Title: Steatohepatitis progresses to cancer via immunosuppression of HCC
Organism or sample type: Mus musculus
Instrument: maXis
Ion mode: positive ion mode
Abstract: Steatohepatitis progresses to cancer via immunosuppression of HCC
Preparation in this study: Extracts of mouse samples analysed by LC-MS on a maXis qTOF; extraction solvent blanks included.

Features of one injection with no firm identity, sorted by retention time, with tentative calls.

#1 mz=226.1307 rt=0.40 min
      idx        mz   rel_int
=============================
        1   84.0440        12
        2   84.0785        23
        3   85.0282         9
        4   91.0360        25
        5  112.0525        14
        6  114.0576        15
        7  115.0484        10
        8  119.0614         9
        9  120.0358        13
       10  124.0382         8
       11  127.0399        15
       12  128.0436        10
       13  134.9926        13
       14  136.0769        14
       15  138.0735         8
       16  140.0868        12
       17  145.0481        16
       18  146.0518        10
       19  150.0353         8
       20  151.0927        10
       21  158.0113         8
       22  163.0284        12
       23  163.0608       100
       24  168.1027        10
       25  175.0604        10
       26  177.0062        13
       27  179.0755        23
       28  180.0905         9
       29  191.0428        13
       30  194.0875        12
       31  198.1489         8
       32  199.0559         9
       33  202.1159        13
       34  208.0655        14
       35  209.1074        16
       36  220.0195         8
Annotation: Composition C8H20NO6+; not identified further. A better scan would help confirm this.

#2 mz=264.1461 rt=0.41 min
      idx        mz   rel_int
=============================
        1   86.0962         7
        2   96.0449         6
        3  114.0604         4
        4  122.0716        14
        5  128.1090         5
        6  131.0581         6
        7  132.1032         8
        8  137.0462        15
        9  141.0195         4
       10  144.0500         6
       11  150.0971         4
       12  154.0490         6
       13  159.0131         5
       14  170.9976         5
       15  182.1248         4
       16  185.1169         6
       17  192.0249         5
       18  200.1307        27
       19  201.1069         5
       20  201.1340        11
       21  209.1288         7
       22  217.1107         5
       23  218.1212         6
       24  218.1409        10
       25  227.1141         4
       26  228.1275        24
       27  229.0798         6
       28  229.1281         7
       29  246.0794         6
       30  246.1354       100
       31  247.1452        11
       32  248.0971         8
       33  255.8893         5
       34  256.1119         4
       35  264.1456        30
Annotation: Likely formula C11H21NO6 ([M+H]+, ion C11H22NO6+). Likely class: Carboxylic acids and derivatives. A better scan would help confirm this.
Chance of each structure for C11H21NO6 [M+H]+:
  CC(C)CC(NCC(=O)C(O)C(O)CO)C(=O)O: 0.17
  CC(C)CC(NCC1(O)OCC(O)C1O)C(=O)O (in silico): 0.05
  not listed: 0.78
Assigned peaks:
  86.0962 C5H12N+
  96.0449 C5H6NO+
  132.1032 C6H14NO2+
  137.0462 C4H9O5+
  141.0195 C6H5O4+
  185.1169 C10H17O3+ (loss of CH5NO3)
  200.1307 C10H18NO3+ (loss of CH2O2 + H2O)
  218.1409 C10H20NO4+ (loss of CH2O2)
  246.1354 C11H20NO5+ (loss of H2O)
  264.1456 C11H22NO6+ (precursor)

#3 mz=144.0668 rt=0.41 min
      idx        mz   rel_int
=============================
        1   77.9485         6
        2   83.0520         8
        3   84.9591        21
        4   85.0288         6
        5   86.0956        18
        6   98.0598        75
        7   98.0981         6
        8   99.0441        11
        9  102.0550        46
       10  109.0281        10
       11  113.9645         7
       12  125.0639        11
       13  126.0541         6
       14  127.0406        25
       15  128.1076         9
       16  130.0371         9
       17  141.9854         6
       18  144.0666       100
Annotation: Likely formula C6H9NO3 ([M+H]+, ion C6H10NO3+).
Assigned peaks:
  85.0288 C4H5O2+ (loss of C2H5NO)
  98.0598 C5H8NO+ (loss of CH2O2)
  99.0441 C5H7O2+ (loss of CH3NO)
  102.0550 C4H8NO2+ (loss of C2H2O)
  109.0281 C6H5O2+ (loss of H2O + NH3)
  126.0541 C6H8NO2+ (loss of H2O)
  127.0406 C6H7O3+ (loss of NH3)
  144.0666 C6H10NO3+ (precursor)

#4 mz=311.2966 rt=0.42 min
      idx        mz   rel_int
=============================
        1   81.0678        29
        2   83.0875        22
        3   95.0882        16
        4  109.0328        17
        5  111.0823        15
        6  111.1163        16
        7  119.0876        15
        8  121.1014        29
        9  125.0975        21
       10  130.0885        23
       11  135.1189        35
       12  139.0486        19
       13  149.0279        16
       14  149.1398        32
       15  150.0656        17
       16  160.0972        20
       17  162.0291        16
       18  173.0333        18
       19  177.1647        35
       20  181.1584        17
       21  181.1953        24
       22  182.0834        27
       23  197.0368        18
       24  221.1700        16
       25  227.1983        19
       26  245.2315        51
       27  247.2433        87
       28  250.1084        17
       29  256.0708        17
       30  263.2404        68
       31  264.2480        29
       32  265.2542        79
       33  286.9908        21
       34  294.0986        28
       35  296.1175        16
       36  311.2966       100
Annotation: Likely formula C20H38O2 ([M+H]+, ion C20H39O2+).

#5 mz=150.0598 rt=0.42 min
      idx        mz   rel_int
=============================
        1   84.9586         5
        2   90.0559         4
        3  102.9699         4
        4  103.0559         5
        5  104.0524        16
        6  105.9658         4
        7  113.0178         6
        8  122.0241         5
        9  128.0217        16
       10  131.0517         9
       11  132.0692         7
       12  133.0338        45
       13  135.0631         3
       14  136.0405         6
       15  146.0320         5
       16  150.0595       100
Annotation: Tentative composition C5H12NO2S+. A better scan would help confirm this.

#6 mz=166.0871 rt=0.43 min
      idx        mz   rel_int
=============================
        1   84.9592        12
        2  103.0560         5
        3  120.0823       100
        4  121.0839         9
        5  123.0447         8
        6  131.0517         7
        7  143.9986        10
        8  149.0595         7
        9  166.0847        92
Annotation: Neutral losses: CH2O2 to 120.0823. Ranked ion formulas (unconfirmed): C9H12NO2+ (43% of fragment height). The first would be C9H11NO2 as [M+H]+. If C9H12NO2+: assigned ions: 149.0595 C9H9O2+, 123.0447 C7H7O2+, 120.0823 C8H10N+, 103.0560 C8H7+. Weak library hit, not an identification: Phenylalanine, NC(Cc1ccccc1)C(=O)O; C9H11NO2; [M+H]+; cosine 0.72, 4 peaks.

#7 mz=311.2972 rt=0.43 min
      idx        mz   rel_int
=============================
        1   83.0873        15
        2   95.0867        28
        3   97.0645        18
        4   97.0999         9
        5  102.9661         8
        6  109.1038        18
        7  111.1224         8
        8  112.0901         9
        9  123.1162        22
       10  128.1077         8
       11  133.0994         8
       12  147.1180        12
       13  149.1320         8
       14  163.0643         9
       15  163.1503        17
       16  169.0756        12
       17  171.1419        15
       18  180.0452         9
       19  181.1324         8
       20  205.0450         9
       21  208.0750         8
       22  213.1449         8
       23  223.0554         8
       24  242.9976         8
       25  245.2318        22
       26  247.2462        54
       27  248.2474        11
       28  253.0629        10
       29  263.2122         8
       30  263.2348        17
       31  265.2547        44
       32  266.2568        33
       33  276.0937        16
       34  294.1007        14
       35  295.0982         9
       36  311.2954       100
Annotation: Tentative composition C20H39O2+.

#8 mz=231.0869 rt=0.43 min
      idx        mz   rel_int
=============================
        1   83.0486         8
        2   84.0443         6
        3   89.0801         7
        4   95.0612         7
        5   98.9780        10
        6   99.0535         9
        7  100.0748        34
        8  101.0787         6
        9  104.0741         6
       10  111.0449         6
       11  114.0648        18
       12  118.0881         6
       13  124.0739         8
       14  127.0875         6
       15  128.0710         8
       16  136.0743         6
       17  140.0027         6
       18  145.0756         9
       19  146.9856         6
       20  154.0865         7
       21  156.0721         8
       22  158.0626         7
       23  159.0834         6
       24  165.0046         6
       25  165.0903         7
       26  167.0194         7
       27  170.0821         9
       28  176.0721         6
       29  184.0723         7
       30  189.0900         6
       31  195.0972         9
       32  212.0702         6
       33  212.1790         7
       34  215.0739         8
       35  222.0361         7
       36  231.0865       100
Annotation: Tentative composition C10H15O6+. The call may need more than this one scan.

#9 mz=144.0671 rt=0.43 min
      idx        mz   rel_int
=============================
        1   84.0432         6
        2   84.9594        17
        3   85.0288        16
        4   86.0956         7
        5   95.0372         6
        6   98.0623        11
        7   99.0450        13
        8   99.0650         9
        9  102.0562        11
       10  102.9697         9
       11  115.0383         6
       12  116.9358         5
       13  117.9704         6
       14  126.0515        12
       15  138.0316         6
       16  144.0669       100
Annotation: Tentative composition C6H10NO3+. A better scan would help confirm this.

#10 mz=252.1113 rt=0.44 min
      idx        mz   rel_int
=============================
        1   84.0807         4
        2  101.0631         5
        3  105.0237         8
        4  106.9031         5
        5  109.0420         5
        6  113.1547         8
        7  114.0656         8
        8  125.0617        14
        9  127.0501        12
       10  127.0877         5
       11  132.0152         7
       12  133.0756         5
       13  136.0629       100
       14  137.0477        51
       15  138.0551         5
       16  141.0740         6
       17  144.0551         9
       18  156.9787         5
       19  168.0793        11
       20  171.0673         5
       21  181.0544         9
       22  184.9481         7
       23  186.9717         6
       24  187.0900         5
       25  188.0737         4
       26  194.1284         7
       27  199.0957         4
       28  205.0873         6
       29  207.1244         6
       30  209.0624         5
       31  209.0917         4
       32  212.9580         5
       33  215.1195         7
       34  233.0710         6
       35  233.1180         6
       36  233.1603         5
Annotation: [M+H]+ of C10H13N5O3; a weak lead is cordycepin, Nc1ncnc2c1ncn2C1OC(CO)CC1O or something close to it. A better scan would help confirm this.
Chance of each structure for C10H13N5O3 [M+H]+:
  cordycepin, Nc1ncnc2c1ncn2C1OC(CO)CC1O: 0.22
  5'-deoxyadenosine, CC1OC(n2cnc3c(N)ncnc32)C(O)C1O: 0.04
  Oxetanocin A, Nc1ncnc2c1ncn2C1OC(CO)C1CO: 0.03
  not listed: 0.71
Assigned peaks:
  84.0807 C5H10N+
  114.0656 C4H8N3O+
  127.0501 C5H7N2O2+
  127.0877 C6H11N2O+
  133.0756 C8H9N2+
  136.0629 C5H6N5+
  138.0551 C7H8NO2+
  144.0551 C8H6N3+
  171.0673 C9H7N4+ (loss of CH7NO3)

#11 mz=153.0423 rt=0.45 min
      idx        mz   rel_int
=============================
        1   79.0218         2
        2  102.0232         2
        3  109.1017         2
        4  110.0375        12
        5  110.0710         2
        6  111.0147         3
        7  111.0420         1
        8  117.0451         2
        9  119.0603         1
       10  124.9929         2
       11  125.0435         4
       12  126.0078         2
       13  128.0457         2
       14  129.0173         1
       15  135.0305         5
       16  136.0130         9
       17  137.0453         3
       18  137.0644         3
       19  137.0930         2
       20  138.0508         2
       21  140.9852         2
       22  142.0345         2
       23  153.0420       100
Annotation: Tentative composition C5H5N4O2+.

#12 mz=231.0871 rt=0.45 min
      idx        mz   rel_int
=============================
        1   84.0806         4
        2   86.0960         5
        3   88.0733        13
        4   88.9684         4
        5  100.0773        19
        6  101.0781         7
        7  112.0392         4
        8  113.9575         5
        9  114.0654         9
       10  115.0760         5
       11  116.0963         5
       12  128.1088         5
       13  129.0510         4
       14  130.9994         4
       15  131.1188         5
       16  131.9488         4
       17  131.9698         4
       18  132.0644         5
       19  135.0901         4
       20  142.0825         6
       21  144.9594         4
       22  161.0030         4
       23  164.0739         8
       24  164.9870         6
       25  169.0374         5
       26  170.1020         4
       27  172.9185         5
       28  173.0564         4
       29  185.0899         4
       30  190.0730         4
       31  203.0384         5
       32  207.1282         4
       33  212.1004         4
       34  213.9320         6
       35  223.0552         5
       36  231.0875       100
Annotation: Small ions: 100.0773 C5H10NO+, 86.0960 C5H12N+, 84.0806 C5H10N+. Often a marker: 86.0960 (leucine or isoleucine immonium), 84.0806 (lysine or pipecolate immonium); isomers are possible.

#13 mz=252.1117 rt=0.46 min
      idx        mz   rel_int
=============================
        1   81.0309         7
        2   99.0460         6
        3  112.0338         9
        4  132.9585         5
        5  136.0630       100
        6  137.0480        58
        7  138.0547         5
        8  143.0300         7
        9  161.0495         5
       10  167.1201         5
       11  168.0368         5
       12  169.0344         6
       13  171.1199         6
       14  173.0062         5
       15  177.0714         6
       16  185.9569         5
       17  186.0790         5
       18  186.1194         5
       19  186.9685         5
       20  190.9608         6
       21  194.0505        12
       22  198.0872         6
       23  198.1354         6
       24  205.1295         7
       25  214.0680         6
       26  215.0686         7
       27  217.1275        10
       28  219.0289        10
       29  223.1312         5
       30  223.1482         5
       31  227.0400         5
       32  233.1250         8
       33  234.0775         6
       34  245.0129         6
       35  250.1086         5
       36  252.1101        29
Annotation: Likely formula C10H13N5O3 ([M+H]+, ion C10H14N5O3+). A better scan would help confirm this.
Chance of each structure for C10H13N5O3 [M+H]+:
  cordycepin, Nc1ncnc2c1ncn2C1OC(CO)CC1O: 0.10
  5'-deoxyadenosine, CC1OC(n2cnc3c(N)ncnc32)C(O)C1O: 0.04
  Oxetanocin A, Nc1ncnc2c1ncn2C1OC(CO)C1CO: 0.03
  not listed: 0.83
Assigned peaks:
  136.0630 C5H6N5+
  138.0547 C7H8NO2+
  186.0790 C9H8N5+ (loss of CH6O3)
  198.0872 C8H12N3O3+ (loss of C2H2N2)
  252.1101 C10H14N5O3+ (precursor)

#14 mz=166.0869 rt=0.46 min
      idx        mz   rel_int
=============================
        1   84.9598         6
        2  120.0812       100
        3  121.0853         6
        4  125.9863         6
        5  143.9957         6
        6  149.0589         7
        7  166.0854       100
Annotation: Likely formula C9H11NO2 ([M+H]+, ion C9H12NO2+). A better scan would help confirm this.
Chance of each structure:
  Phenylalanine, NC(Cc1ccccc1)C(=O)O as [M+H]+: 0.18
  Cinnamic acid, O=C(O)C=Cc1ccccc1 as [M+NH4]+: 0.03
  not listed: 0.79
Assigned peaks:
  120.0812 C8H10N+ (loss of CH2O2)
  149.0589 C9H9O2+ (loss of NH3)
  166.0854 C9H12NO2+ (precursor)

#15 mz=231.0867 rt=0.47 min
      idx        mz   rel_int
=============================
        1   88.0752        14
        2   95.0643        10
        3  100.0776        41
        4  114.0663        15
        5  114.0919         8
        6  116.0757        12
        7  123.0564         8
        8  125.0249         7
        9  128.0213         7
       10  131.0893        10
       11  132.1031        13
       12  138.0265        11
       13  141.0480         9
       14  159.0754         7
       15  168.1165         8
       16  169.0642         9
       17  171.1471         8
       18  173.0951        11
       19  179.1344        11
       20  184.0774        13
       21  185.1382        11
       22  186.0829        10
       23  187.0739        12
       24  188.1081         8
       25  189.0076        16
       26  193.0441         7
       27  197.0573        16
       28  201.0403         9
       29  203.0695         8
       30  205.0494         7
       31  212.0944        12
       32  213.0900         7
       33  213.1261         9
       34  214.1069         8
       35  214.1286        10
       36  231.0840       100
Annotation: Tentative composition C8H16NaO6+. This ion alone may not settle the call.

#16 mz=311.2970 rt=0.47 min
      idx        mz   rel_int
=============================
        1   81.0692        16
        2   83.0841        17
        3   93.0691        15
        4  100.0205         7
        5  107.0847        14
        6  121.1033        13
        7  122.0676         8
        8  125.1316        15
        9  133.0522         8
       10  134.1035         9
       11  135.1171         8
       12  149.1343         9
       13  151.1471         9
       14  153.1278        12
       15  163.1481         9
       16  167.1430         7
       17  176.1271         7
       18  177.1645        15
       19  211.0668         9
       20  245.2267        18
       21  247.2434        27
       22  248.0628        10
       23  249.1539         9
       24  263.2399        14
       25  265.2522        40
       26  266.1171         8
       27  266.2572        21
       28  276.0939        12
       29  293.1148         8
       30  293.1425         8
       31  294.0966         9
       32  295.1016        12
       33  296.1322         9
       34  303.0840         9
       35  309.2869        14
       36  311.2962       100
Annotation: Probably FA 18:1 ethyl ester, C20H38O2, as [M+H]+.
